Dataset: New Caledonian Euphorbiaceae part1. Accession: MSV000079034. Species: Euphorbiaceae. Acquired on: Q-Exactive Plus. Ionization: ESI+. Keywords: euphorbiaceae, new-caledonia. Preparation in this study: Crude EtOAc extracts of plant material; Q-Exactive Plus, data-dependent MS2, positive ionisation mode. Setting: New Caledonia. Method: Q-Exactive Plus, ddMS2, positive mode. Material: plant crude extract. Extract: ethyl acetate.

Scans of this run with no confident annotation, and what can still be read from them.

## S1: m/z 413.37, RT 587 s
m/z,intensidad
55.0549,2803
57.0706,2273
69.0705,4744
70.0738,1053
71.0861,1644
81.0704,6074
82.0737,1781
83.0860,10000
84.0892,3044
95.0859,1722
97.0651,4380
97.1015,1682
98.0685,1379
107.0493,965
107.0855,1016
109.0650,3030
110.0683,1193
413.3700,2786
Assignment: Small ions: 109.0650 C7H9O+, 107.0855 C8H11+, 107.0493 C7H7O+, 97.1015 C7H13+, 97.0651 C6H9O+, 95.0859 C7H11+, 83.0860 C6H11+, 81.0704 C6H9+, 71.0861 C5H11+, 69.0705 C5H9+, 57.0706 C4H9+, 55.0549 C4H7+.

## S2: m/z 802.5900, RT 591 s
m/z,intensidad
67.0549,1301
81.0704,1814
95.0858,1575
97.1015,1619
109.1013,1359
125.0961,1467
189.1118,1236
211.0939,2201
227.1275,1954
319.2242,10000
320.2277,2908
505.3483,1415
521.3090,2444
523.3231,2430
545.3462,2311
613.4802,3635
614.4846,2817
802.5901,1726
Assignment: Small ions: 125.0961 C8H13O+, 109.1013 C8H13+, 97.1015 C7H13+, 95.0858 C7H11+, 81.0704 C6H9+, 67.0549 C5H7+.

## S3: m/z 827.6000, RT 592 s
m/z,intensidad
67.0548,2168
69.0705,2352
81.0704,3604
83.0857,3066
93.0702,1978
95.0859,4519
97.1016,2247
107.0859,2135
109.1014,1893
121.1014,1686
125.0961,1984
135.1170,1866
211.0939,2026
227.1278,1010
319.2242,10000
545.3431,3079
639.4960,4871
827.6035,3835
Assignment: Small ions: 109.1014 C8H13+, 107.0859 C8H11+, 97.1016 C7H13+, 95.0859 C7H11+, 93.0702 C7H9+, 83.0857 C6H11+, 81.0704 C6H9+, 69.0705 C5H9+, 67.0548 C5H7+.

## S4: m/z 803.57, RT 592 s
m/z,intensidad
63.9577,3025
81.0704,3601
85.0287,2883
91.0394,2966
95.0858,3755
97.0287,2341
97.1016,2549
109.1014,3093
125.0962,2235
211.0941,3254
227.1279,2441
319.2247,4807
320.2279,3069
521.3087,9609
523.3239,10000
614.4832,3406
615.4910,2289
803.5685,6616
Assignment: Small ions: 125.0962 C8H13O+, 109.1014 C8H13+, 97.1016 C7H13+, 97.0287 C5H5O2+, 95.0858 C7H11+, 91.0394 C3H7O3+, 85.0287 C4H5O2+, 81.0704 C6H9+.

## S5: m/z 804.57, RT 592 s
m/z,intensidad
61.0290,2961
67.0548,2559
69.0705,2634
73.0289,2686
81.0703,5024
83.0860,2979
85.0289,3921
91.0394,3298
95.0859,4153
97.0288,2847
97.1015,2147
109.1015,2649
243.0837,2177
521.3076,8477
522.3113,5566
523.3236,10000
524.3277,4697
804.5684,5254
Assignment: Small ions: 109.1015 C8H13+, 97.1015 C7H13+, 97.0288 C5H5O2+, 95.0859 C7H11+, 91.0394 C3H7O3+, 85.0289 C4H5O2+, 83.0860 C6H11+, 81.0703 C6H9+, 73.0289 C3H5O2+, 69.0705 C5H9+, 67.0548 C5H7+, 61.0290 C2H5O2+.

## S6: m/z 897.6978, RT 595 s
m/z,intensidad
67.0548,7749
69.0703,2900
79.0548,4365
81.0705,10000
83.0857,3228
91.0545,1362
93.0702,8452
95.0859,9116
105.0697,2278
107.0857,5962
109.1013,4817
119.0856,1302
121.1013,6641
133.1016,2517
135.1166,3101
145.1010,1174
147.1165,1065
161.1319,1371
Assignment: Small ions: 145.1010 C11H13+, 119.0856 C9H11+, 109.1013 C8H13+, 107.0857 C8H11+, 105.0697 C8H9+, 95.0859 C7H11+, 93.0702 C7H9+, 91.0545 C7H7+, 83.0857 C6H11+, 81.0705 C6H9+, 79.0548 C6H7+, 69.0703 C5H9+, 67.0548 C5H7+.

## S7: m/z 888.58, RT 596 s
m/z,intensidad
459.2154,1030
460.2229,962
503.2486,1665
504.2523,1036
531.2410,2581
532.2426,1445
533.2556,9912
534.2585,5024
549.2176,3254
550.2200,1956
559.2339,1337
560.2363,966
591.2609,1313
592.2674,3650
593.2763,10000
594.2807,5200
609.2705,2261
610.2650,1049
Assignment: Unassigned.

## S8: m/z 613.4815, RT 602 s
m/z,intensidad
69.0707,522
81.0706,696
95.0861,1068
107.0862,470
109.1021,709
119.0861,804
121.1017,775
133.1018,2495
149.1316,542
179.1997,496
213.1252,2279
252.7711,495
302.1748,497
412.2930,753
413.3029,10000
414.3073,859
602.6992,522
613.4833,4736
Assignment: Small ions: 119.0861 C9H11+, 109.1021 C8H13+, 95.0861 C7H11+, 81.0706 C6H9+, 69.0707 C5H9+.

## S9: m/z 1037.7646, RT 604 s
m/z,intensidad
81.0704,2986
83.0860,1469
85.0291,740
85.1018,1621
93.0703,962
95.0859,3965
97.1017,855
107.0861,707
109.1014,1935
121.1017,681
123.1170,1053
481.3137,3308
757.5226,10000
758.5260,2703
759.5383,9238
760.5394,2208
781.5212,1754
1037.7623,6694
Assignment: Small ions: 109.1014 C8H13+, 107.0861 C8H11+, 97.1017 C7H13+, 95.0859 C7H11+, 93.0703 C7H9+, 85.1018 C6H13+, 85.0291 C4H5O2+, 83.0860 C6H11+, 81.0704 C6H9+.

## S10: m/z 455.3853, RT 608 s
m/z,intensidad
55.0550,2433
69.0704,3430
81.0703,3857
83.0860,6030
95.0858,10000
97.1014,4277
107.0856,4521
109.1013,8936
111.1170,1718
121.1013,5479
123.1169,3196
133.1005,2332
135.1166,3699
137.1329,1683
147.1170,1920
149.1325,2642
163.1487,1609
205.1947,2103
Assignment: Small ions: 163.1487 C12H19+, 149.1325 C11H17+, 137.1329 C10H17+, 111.1170 C8H15+, 109.1013 C8H13+, 107.0856 C8H11+, 97.1014 C7H13+, 95.0858 C7H11+, 83.0860 C6H11+, 81.0703 C6H9+, 69.0704 C5H9+, 55.0550 C4H7+.

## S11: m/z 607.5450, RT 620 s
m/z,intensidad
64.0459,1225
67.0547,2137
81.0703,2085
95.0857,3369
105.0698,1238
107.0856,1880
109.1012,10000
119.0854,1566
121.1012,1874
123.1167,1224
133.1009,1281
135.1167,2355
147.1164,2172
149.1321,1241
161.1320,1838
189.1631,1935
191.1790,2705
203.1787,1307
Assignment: Small ions: 161.1320 C12H17+, 149.1321 C11H17+, 119.0854 C9H11+, 109.1012 C8H13+, 107.0856 C8H11+, 105.0698 C8H9+, 95.0857 C7H11+, 81.0703 C6H9+, 67.0547 C5H7+.

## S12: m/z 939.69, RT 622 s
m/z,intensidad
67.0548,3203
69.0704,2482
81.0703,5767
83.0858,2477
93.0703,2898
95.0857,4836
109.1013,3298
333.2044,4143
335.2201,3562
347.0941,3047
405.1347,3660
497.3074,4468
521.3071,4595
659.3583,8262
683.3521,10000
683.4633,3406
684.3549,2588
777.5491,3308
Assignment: Small ions: 109.1013 C8H13+, 95.0857 C7H11+, 93.0703 C7H9+, 83.0858 C6H11+, 81.0703 C6H9+, 69.0704 C5H9+, 67.0548 C5H7+.

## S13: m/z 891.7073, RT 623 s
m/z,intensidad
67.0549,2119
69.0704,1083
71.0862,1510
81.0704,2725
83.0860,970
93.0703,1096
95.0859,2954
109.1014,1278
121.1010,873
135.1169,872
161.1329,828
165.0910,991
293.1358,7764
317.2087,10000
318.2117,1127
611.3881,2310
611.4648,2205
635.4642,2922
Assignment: Small ions: 161.1329 C12H17+, 109.1014 C8H13+, 95.0859 C7H11+, 93.0703 C7H9+, 83.0860 C6H11+, 81.0704 C6H9+, 71.0862 C5H11+, 69.0704 C5H9+, 67.0549 C5H7+.

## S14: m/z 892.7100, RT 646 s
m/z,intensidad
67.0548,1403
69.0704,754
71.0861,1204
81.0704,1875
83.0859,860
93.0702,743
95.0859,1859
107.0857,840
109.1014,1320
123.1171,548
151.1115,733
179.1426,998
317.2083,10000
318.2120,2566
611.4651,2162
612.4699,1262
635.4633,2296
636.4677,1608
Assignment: Tentative composition C55H96NaO7+.

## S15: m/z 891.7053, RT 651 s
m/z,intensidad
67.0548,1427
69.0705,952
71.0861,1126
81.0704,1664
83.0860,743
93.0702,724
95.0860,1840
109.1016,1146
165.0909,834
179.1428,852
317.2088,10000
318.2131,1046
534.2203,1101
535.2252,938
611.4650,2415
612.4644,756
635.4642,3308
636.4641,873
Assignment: Small ions: 109.1016 C8H13+, 95.0860 C7H11+, 93.0702 C7H9+, 83.0860 C6H11+, 81.0704 C6H9+, 71.0861 C5H11+, 69.0705 C5H9+, 67.0548 C5H7+.
